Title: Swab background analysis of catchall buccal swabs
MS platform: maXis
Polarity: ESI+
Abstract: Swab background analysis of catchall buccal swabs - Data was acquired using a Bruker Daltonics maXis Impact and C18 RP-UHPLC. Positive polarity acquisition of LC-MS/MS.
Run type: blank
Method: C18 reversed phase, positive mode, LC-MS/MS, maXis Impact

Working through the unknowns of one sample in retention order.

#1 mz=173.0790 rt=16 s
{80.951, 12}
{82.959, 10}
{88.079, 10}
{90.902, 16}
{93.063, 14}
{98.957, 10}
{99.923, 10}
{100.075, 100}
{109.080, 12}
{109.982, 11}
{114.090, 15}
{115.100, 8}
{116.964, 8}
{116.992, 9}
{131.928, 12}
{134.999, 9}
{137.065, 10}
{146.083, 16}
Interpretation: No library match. No confident formula.

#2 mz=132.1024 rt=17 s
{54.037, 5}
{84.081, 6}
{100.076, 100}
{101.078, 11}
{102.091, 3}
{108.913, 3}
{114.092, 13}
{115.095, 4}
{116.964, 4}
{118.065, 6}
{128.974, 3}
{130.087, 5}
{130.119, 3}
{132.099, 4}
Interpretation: Fragments: 114.092 C6H12NO+, 100.076 C5H10NO+, 84.081 C5H10N+. C6H14NO2+; most likely C6H13NO2 as [M+H]+. No structure assigned.

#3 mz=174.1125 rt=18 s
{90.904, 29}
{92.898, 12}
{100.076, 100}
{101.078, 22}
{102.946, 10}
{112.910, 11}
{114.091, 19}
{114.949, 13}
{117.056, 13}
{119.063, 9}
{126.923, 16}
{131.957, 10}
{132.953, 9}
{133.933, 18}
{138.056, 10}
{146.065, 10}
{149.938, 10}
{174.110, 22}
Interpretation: Assigned ions: 117.056 C5H9O3+, 114.091 C6H12NO+, 100.076 C5H10NO+. C8H16NO3+; most likely C8H15NO3 as [M+H]+. No structure assigned.

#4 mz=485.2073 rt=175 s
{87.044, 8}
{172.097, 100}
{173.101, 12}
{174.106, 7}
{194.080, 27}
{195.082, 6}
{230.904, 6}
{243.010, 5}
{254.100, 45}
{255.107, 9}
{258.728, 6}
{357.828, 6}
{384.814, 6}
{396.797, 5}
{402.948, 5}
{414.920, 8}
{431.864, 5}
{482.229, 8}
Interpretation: Ion formula probably C20H34N2NaO10+.
Ranked candidates for C10H17NO5 [2M+Na]+: 2-[acetyl(2-acetyloxyethyl)amino]ethyl acetate, CC(=O)OCCN(CCOC(C)=O)C(C)=O: 0.30; something else: 0.70

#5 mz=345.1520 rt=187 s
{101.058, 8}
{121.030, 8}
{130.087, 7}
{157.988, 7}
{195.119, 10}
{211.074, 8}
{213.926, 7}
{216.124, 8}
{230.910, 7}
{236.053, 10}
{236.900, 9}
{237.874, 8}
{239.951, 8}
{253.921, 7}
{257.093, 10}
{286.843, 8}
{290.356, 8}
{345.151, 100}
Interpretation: Ion formula C14H26NaO8+; adduct and structure open. Another ion of the same compound would help confirm this.

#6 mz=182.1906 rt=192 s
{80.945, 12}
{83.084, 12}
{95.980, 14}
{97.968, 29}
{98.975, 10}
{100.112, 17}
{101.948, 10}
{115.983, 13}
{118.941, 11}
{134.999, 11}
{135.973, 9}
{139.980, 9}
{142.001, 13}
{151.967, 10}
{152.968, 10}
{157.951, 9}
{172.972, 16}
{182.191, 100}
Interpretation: Ion formula probably C12H24N+. Some main peaks are unassigned, so the spectrum may be mixed.

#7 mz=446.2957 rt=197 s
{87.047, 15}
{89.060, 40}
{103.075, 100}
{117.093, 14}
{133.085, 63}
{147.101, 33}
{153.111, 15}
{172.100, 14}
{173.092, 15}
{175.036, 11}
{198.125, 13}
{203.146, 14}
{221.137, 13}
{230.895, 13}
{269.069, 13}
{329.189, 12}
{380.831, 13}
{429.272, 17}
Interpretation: Main product ions: 429.272 C19H41O10+, 147.101 C7H15O3+, 133.085 C6H13O3+, 117.093 C6H13O2+, 103.075 C5H11O2+, 89.060 C4H9O2+. Ion formula probably C19H44NO10+.
Ranked candidates for C19H40O10 [M+NH4]+: nonaethylene glycol monomethyl ether, COCCOCCOCCOCCOCCOCCOCCOCCOCCO: 0.38; something else: 0.62

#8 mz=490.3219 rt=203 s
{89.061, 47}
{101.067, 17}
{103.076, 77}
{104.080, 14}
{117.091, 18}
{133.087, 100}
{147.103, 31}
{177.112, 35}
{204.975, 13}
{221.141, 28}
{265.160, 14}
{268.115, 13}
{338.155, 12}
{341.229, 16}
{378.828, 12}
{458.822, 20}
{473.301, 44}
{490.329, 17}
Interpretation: Assigned ions: 133.087 C6H13O3+, 103.076 C5H11O2+, 89.061 C4H9O2+. Ion formula probably C21H48NO11+.
